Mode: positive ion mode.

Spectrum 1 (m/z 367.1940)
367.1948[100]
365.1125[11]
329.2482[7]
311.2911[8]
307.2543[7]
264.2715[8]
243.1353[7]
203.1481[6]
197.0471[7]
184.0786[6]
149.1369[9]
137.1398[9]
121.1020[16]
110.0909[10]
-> Fragments with one fitting formula: 121.1020 C9H13+. Formula: undetermined. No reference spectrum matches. tR 9.4 min.

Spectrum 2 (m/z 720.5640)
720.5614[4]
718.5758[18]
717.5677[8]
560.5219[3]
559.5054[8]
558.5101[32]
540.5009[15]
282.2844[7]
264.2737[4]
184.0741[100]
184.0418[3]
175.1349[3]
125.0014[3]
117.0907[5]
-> Losses from the precursor: C6H10O5 to 558.5101, C6H12O6 to 540.5009. Formula: undetermined. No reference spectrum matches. tR 11.2 min.

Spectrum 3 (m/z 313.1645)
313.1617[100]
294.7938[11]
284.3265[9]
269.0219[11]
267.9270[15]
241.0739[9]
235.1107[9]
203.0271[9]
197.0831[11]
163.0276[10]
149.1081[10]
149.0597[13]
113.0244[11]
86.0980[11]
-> Fragments with one fitting formula: 149.1081 C9H13N2+, 113.0244 C5H5O3+. Formula: undetermined. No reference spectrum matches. tR 3.0 min.

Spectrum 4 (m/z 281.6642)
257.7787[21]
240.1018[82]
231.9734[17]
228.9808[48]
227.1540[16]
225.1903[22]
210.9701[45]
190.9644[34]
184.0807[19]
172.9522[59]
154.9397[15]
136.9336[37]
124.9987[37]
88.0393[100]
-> Formula: undetermined. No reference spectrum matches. tR 8.0 min.

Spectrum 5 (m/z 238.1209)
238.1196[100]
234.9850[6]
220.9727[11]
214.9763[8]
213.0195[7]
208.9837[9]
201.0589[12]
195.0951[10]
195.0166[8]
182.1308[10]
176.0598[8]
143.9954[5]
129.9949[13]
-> Ion formula probably C14H17NNaO+. This ion alone may not settle the call. tR 5.5 min.

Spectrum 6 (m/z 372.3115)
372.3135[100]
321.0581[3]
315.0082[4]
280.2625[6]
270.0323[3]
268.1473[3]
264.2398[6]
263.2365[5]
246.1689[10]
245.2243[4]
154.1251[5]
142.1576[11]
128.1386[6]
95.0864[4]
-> Ion formula probably C21H42NO4+. tR 4.8 min.

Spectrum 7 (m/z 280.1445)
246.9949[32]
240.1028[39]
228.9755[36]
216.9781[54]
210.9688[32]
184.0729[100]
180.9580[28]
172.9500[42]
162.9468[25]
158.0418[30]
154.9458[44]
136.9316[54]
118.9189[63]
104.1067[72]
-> Formula: undetermined. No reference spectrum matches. tR 7.5 min.

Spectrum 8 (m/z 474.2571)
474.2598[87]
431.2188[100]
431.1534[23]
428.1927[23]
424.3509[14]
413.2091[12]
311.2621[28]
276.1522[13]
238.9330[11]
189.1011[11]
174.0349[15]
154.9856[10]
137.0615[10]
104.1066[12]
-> Tentatively the lipid LPE 16:1 (C21H42NO7P, [M+Na]+). A better scan would help confirm this. tR 6.6 min.
Annotated peaks: 104.1066 = C5H14NO+ | 413.2091 = C19H35NaO6P+ (C2H7NO lost) | 431.2188 = C19H37NaO7P+ (C2H5N lost) | 474.2598 = C21H42NNaO7P+ (precursor)

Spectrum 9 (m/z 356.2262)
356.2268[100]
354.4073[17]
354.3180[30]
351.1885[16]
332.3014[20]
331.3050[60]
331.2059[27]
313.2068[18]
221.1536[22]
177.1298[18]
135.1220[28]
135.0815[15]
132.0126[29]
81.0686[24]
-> Fragments with one fitting formula: 135.0815 C9H11O+. Formula: undetermined. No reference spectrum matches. tR 10.0 min.

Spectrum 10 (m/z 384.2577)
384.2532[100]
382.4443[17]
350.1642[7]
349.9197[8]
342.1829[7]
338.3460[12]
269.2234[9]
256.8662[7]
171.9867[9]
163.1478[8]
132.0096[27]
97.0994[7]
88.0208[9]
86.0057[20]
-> Fragments with one fitting formula: 163.1478 C12H19+. Formula: undetermined. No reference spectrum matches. tR 10.9 min.

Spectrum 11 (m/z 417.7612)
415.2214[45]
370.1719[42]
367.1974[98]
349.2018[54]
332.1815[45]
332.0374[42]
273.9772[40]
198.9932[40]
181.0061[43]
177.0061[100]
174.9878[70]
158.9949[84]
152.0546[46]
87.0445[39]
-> Fragments with one fitting formula: 87.0445 C4H7O2+. Formula: undetermined. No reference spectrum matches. tR 11.7 min.

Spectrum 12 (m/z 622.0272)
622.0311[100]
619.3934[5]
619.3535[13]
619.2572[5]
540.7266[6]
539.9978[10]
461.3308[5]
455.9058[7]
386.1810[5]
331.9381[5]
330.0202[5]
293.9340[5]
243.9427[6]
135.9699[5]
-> Formula: undetermined. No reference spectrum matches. tR 10.4 min.

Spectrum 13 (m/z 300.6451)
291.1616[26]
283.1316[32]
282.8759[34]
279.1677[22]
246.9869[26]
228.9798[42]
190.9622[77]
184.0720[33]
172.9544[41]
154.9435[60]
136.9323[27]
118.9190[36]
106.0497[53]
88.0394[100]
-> Fragments with one fitting formula: 88.0394 C3H6NO2+. Formula: undetermined. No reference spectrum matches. tR 8.0 min.

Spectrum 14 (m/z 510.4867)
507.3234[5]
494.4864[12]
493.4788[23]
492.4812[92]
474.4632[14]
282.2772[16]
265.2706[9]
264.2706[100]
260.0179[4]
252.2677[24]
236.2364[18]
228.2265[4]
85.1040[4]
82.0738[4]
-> Tentatively the lipid Cer 32:1;O2 (C32H63NO3, [M+H]+). A better scan would help confirm this. tR 12.9 min.
Annotated peaks: 264.2706 = C18H34N+ | 492.4812 = C32H62NO2+ (H2O lost)

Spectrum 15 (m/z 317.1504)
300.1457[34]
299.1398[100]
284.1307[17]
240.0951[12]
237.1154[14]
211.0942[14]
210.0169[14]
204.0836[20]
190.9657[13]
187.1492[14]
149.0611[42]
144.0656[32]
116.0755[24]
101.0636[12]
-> Ion formula probably C17H21N2O4+. tR 4.0 min.

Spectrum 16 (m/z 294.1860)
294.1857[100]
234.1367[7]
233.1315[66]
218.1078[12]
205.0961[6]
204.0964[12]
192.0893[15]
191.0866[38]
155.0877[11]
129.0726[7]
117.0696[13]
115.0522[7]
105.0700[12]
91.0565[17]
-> Ion formula probably C20H24NO+. A better scan would help confirm this. tR 4.5 min.

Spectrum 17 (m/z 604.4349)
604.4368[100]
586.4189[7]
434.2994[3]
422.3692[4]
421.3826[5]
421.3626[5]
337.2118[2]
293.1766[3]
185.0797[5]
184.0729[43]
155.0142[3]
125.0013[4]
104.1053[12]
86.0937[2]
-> Probably LPC 24:2, C32H62NO7P, as [M+H]+. tR 9.6 min.
Annotated peaks: 184.0729 = C5H15NO4P+ | 293.1766 = C17H25O4+ | 604.4368 = C32H63NO7P+ (precursor)

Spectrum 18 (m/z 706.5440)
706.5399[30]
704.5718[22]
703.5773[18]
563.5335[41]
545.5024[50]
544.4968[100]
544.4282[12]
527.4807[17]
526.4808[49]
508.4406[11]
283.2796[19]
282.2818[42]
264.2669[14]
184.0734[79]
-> Losses from the precursor: C6H12O6 to 526.4808. Formula: undetermined. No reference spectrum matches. tR 10.7 min.

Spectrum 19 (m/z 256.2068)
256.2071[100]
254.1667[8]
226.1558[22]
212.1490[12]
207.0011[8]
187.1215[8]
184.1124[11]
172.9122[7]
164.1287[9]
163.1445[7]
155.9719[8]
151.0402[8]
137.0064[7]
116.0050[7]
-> Formula: undetermined. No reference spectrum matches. tR 8.3 min.

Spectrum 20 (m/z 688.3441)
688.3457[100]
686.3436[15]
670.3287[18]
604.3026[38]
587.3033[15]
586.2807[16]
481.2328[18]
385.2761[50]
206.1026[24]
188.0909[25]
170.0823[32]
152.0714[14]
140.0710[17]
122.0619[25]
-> Fragments with one fitting formula: 170.0823 C8H12NO3+, 152.0714 C8H10NO2+, 140.0710 C7H10NO2+. Formula: undetermined. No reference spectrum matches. tR 6.7 min.

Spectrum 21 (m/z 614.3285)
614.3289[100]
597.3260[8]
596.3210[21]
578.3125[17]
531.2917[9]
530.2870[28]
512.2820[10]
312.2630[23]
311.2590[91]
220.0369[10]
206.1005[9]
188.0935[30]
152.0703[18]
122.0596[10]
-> Ion formula probably C27H53NO12P+. tR 6.4 min.
Structure candidates for C27H52NO12P [M+H]+, most likely first: CCCCCCC=CCCCCCCCC(=O)OCC(O)COP(=O)(O)OCCNCC1(O)OCC(O)C(O)C1O (in silico): 0.09 | CCCCCCC=CCCCCCCCC(=O)OC(CO)COP(=O)(O)OCCNCC1(O)OCC(O)C(O)C1O (in silico): 0.04 | none of these: 0.87
Annotated peaks: 122.0596 = C7H8NO+ | 152.0703 = C8H10NO2+ | 220.0369 = C7H11NO5P+ | 311.2590 = C19H35O3+ | 578.3125 = C27H49NO10P+ (2 H2O lost) | 596.3210 = C27H51NO11P+ (H2O lost) | 614.3289 = C27H53NO12P+ (precursor)

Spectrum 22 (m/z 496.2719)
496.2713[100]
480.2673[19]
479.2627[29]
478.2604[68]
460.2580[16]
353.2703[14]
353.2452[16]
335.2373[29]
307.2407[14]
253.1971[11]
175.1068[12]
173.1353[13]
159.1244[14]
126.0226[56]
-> The ion is C26H42NO6S+. A better scan would help confirm this. tR 3.7 min.

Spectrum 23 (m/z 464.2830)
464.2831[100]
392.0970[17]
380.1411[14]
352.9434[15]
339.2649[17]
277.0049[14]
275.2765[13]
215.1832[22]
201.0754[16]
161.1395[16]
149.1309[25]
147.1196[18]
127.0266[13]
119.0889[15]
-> Ion formula probably C26H42NO4S+. A better scan would help confirm this. tR 4.8 min.

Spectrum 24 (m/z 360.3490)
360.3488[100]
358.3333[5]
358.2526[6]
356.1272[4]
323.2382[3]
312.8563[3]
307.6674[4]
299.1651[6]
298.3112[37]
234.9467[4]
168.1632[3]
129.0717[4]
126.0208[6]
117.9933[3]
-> Formula candidates: C21H46NO3+ (score 0.13, explains 28%). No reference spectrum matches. tR 6.9 min.

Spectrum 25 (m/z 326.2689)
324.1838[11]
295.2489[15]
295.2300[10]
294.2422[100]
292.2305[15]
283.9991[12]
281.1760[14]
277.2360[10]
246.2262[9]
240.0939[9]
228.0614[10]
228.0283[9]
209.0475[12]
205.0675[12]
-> Ion formula probably C19H36NO3+. tR 4.3 min.

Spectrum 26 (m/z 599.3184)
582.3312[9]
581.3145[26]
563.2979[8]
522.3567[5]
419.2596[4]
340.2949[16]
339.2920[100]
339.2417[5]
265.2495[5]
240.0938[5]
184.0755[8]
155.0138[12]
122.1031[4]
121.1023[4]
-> Probably LPI 18:1, C27H51O12P, as [M+H]+. tR 7.3 min.
Annotated peaks: 121.1023 = C9H13+ | 339.2920 = C21H39O3+ | 563.2979 = C27H48O10P+ (2 H2O lost)

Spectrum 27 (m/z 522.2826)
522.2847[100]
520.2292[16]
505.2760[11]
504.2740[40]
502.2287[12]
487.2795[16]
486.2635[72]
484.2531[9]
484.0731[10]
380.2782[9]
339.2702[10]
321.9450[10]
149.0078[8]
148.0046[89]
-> Ion formula probably C29H41NNaO6+. tR 4.8 min.

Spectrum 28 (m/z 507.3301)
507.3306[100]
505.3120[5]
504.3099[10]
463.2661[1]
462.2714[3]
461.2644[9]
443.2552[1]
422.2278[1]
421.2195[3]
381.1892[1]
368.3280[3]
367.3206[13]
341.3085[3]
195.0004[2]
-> Losses from the precursor: C2H7N to 462.2714. Formula: undetermined. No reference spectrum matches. tR 8.1 min.

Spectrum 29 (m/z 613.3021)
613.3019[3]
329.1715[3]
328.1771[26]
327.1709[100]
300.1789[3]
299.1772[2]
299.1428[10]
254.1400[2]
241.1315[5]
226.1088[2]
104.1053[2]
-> Ion formula probably C35H41N4O6+. Likely class: Tetrapyrroles and derivatives. tR 8.2 min.
Annotated peaks: 299.1428 = C22H19O+ | 327.1709 = C19H23N2O3+ | 613.3019 = C35H41N4O6+ (precursor)

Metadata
Sample origin: Mus musculus
Acquired on: maXis
Run details: material: fetal intestine; treatment: Streptococcus with saline
Dataset: CalTech murine model autism study
